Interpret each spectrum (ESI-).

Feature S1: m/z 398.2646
59.0134,1000 [C2H3O2-]  143.8880,57  257.1404,36  277.0681,26  297.2163,34  314.3074,49  319.2925,133  320.2246,31  335.0237,120  336.9601,32  338.2451,990 [C18H32N3O3-]  339.0940,26  374.9797,55
Annotation?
Tentative composition C20H36N3O5-. This scan alone may not settle the call. Retention 3 s. Collision energy 20.

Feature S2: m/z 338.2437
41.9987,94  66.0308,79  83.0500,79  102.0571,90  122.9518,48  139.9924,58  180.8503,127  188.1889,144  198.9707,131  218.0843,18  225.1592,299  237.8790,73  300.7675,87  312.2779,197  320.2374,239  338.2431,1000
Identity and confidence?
Tentative composition C18H32N3O3-. Retention 4 s. Collision energy 20.

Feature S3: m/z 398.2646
59.0135,970 [C2H3O2-]  146.9048,52  153.0324,100  168.9714,34  173.9386,48  177.8298,37  225.1557,57  232.2236,54  254.0955,26  294.9171,42  320.2357,125  320.6602,25  338.2450,1000 [C18H32N3O3-]  339.2396,27  339.7133,28
What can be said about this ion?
Tentative composition C20H36N3O5-. Retention 6 s. Collision energy 20.

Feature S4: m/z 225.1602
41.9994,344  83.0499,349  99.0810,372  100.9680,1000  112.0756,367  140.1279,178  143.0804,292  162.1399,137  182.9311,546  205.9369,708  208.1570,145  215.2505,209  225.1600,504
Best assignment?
Tentative composition C12H21N2O2-. This scan alone may not settle the call. Much of the strong signal is not assigned to this ion. Retention 7 s. Collision energy 20.

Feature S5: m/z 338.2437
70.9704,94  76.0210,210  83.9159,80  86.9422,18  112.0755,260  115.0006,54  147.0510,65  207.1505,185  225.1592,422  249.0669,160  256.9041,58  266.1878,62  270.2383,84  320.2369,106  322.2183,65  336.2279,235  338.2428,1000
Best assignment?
Tentative composition C18H32N3O3-. Another ion of the same compound would help confirm this. Retention 9 s. Collision energy 20.

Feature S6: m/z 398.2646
59.0134,378 [C2H3O2-]  84.9129,69  141.0137,49  149.9742,40  163.8257,25  183.8486,40  225.1610,65 [C12H21N2O2-]  266.1330,51  307.9735,38  338.2451,1000 [C18H32N3O3-]  364.2970,23
Best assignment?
Tentative composition C20H36N3O5-. This scan alone may not settle the call. Retention 10 s. Collision energy 20.

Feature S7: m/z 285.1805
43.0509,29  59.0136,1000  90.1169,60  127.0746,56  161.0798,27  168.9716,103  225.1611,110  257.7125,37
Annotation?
By mass alone: 59.0136 C2H3O2-. Candidate ion formulas, none certain: C14H25N2O4- 0.21. Retention 13 s. Collision energy 20.

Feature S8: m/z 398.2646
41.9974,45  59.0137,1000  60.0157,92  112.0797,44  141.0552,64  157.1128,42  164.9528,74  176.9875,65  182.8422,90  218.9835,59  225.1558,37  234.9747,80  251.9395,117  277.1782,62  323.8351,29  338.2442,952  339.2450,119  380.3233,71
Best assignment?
Losses from the precursor: C2H4O2 to 338.2442. By mass alone: 141.0552 C7H9O3-, 59.0137 C2H3O2-. Candidate ion formulas, none certain: C20H36N3O5- 0.34. Retention 14 s. Collision energy 20.

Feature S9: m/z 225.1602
81.0346,55 [C5H5O-]  83.0503,1000 [C5H7O-]  100.9681,283  125.0727,126 [C6H9N2O-]  130.0860,105  140.1041,34  143.0804,85  154.0873,37  204.9456,89  207.1477,145  214.0518,90  225.1609,228 [C12H21N2O2- precursor]
What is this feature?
Tentative composition C12H21N2O2-. This scan alone may not settle the call. Retention 14 s. Collision energy 20.
Structure candidates for C12H22N2O2 [M-H]-, most likely first: 1,8-diazacyclotetradeca-7,14-diene-7,14-diol, OC1=NCCCCCC(O)=NCCCCC1 (10%); something else (90%)

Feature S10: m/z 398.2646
59.0142,459 [C2H3O2-]  59.9003,40  61.0283,39  71.8844,31  113.0209,28  127.8272,60  141.0180,31  150.0127,75  192.9880,37  218.9841,34  272.2889,27  272.8628,39  291.7956,40  320.2310,29  338.1925,29  338.2450,1000 [C18H32N3O3-]  339.0367,58  339.2478,45
What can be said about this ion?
Tentative composition C20H36N3O5-. This scan alone may not settle the call. Retention 18 s. Collision energy 20.

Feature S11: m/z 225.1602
48.0123,103  58.0852,71  83.0501,1000 [C5H7O-]  100.9679,55  126.9289,112  131.8780,101  138.1360,152  150.8622,81  152.0797,56  153.1147,250  165.0663,35  174.1834,107  205.9372,234  207.1507,238 [C12H19N2O-]  212.2684,82  219.1068,47  221.1353,38  225.1602,652 [C12H21N2O2- precursor]
What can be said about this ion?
Tentative composition C12H21N2O2-. Retention 18 s. Collision energy 20.
Structure candidates for C12H22N2O2 [M-H]-, most likely first: 1,8-diazacyclotetradeca-7,14-diene-7,14-diol, OC1=NCCCCCC(O)=NCCCCC1 (13%); something else (87%)

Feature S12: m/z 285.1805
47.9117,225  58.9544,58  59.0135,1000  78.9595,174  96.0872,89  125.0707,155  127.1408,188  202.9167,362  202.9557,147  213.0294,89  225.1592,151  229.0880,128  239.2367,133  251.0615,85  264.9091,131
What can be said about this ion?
Losses from the precursor: C2H4O2 to 225.1592. By mass alone: 59.0135 C2H3O2-. Retention 20 s. Collision energy 20.

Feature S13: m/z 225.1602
52.0195,149 [C3H2N-]  58.9438,170  59.0138,579 [C2H3O2-]  70.0313,82  81.0360,488  81.0448,288 [C4H5N2-]  83.0498,1000 [C5H7O-]  100.9675,537  104.9741,95  122.9482,35  186.0437,144  201.9175,95  207.1483,360  211.9199,22  225.1627,400 [C12H21N2O2- precursor]
Annotation?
Ion C12H21N2O2-, likely [M-H]- of C12H22N2O2; structure open. Retention 21 s. Collision energy 20.

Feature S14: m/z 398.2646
59.0139,993 [C2H3O2-]  131.0930,45  149.9765,43  176.8489,57  183.0767,78 [C8H11N2O3-]  192.0909,48  196.7810,51  225.1611,83 [C12H21N2O2-]  234.9269,57  234.9422,32  268.2841,42  319.8890,59  320.2311,87  338.2438,1000 [C18H32N3O3-]  338.8254,29  356.8215,22  372.0851,26
Best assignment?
Tentative composition C20H36N3O5-. This scan alone may not settle the call. Retention 24 s. Collision energy 20.

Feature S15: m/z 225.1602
40.0256,107  81.0355,168  82.0649,138  83.0503,1000 [C5H7O-]  125.0685,98  187.1005,48  207.1479,214  225.1611,78 [C12H21N2O2- precursor]
What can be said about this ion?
The ion is C12H21N2O2-. This scan alone may not settle the call. Retention 25 s. Collision energy 20.
Structure candidates for C12H22N2O2 [M-H]-, most likely first: 1,8-diazacyclotetradeca-7,14-diene-7,14-diol, OC1=NCCCCCC(O)=NCCCCC1 (11%); something else (89%)

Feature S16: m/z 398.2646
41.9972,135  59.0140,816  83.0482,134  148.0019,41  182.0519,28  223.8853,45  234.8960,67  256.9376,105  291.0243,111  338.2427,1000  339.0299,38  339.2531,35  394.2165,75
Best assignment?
Losses from the precursor: C2H4O2 to 338.2427. By mass alone: 59.0140 C2H3O2-. Candidate ion formulas, none certain: C20H36N3O5- 0.44. Retention 28 s. Collision energy 20.

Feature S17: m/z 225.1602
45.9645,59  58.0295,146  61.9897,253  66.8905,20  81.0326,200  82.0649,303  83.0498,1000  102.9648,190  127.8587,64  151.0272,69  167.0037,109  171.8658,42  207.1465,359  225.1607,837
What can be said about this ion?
Tentative composition C12H21N2O2-. Retention 28 s. Collision energy 20.

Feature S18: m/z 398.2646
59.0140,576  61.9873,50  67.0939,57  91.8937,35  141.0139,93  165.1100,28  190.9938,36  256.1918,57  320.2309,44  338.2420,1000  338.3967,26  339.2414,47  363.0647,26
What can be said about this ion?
Tentative composition C20H36N3O5-. This scan alone may not settle the call. Retention 31 s. Collision energy 20.

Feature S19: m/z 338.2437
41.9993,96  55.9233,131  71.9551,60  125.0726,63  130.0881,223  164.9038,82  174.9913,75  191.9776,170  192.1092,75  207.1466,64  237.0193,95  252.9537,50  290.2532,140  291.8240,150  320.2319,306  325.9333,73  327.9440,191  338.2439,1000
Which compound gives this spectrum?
Tentative composition C18H32N3O3-. Another ion of the same compound would help confirm this. Retention 33 s. Collision energy 20.

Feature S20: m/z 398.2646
59.0135,891 [C2H3O2-]  60.0184,27  83.0505,58 [C5H7O-]  130.9895,88  133.1340,22  141.0137,45  194.8306,50  200.9211,55  210.9740,60  223.0222,60  261.8400,26  320.2318,166  336.0611,25  338.2445,1000 [C18H32N3O3-]  339.2452,122
Which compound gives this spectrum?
Tentative composition C20H36N3O5-. Retention 35 s. Collision energy 20.

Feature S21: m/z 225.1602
47.0454,66  71.0002,48  81.0329,104  82.0679,125  83.0505,634 [C5H7O-]  100.9647,121  107.9027,35  129.1031,83 [C6H13N2O-]  134.0898,182  135.9554,56  193.9537,51  206.9329,115  207.1505,1000 [C12H19N2O-]  208.9850,60  225.1582,287 [C12H21N2O2- precursor]
Annotation?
Ion C12H21N2O2-, likely [M-H]- of C12H22N2O2; structure open. Retention 35 s. Collision energy 20.
Structure candidates for C12H22N2O2 [M-H]-, most likely first: 1,8-diazacyclotetradeca-7,14-diene-7,14-diol, OC1=NCCCCCC(O)=NCCCCC1 (17%); something else (83%)

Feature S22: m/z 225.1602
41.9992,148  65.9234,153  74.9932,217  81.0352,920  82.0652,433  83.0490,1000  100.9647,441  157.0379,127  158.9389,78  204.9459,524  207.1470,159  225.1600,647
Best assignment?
The ion is C12H21N2O2-. This scan alone may not settle the call. Retention 38 s. Collision energy 20.

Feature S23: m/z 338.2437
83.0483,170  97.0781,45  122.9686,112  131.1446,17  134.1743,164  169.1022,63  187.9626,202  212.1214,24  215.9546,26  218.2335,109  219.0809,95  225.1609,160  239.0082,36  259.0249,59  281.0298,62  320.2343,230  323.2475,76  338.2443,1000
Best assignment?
Tentative composition C18H32N3O3-. Another ion of the same compound would help confirm this. Retention 39 s. Collision energy 20.

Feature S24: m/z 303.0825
58.0310,107  59.0130,120 [C2H3O2-]  72.9953,84  75.0081,89 [C2H3O3-]  92.9257,61  95.0495,96 [C6H7O-]  96.0085,1000 [C4H2NO2-]  102.0537,130  113.0227,104  123.0748,66  127.0770,71 [C7H11O2-]  128.0354,905 [C5H6NO3-]  146.0448,547 [C5H8NO4-]  155.0462,367 [C6H7N2O3-]  182.0441,152  223.1381,76  226.0324,58  241.1079,59
Which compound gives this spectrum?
Likely spaglumic acid, CC(=O)NC(CC(=O)O)C(=O)NC(CCC(=O)O)C(=O)O or a close isomer (C11H16N2O8, [M-H]-). Likely class: Carboxylic acids and derivatives. Retention 44 s. Collision energy 20.
Structure candidates for C11H16N2O8 [M-H]-, most likely first: spaglumic acid, CC(=O)NC(CC(=O)O)C(=O)NC(CCC(=O)O)C(=O)O (85%); CC(=O)NC(CC(=O)NC(CCC(=O)O)C(=O)O)C(=O)O (3%); something else (12%)

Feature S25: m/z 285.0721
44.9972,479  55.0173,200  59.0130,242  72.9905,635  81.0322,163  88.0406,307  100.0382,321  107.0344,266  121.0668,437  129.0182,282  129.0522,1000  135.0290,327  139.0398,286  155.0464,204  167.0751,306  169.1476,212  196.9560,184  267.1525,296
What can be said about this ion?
The ion is C11H13N2O7-. Another ion of the same compound would help confirm this. The spectrum may be mixed. Retention 44 s. Collision energy 20.

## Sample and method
Source given for the study: Mesocricetus auratus
Mass spectrometer: Agilent 6545 QTOF
This injection: chromatography: Reversed phase; Agilent InfinityLab Poroshell 120 EC-C18 (100 x 3mm,2.7um); material: Brain
Dataset: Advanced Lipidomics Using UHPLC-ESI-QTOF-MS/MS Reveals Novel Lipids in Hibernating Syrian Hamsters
